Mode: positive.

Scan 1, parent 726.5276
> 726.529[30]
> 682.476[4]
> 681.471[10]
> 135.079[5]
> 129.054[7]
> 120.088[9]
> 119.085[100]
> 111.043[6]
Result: By mass alone: 129.054 C6H9O3+, 119.085 C9H11+, 111.043 C6H7O2+. Formula: undetermined. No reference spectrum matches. Eluted at 20.1 min.

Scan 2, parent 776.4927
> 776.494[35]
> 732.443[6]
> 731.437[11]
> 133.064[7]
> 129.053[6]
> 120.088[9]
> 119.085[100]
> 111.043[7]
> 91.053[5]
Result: By mass alone: 119.085 C9H11+, 111.043 C6H7O2+. Formula: undetermined. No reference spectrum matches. Eluted at 19.2 min.

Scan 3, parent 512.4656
> 512.466[12] C31H62NO4+ (precursor)
> 289.256[4]
> 288.252[16] C16H34NO3+
> 271.246[15]
> 270.242[100] C16H32NO2+
> 92.070[13] C3H10NO2+
> 74.059[6] C3H8NO+
Result: Tentative composition C31H62NO4+. Eluted at 19.5 min.

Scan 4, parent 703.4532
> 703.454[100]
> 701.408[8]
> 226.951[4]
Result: Tentative composition C42H64NaO7+. Another ion of the same compound would help confirm this. Eluted at 20.0 min.

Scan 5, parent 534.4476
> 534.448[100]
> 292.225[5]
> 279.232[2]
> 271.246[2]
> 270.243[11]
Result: Tentative composition C31H61NNaO4+. Another ion of the same compound would help confirm this. Eluted at 19.5 min.

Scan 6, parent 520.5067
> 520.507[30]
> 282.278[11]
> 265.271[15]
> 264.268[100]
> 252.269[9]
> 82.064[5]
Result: Ion formula C34H66NO2+; adduct and structure open. Another ion of the same compound would help confirm this. Eluted at 21.1 min.

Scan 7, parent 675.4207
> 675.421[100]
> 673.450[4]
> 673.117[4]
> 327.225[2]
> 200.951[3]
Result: Tentative composition C40H60NaO7+. Another ion of the same compound would help confirm this. Eluted at 19.4 min.

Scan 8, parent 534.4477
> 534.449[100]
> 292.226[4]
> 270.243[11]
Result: Tentative composition C31H61NNaO4+. Another ion of the same compound would help confirm this. Eluted at 19.5 min.

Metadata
Organism: Burkholderia cenocepacia
Acquired on: impact II
Sample: strain: J2315; method: positive mode, impact II; medium: synthetic CF sputum medium (SCFM2)
Project: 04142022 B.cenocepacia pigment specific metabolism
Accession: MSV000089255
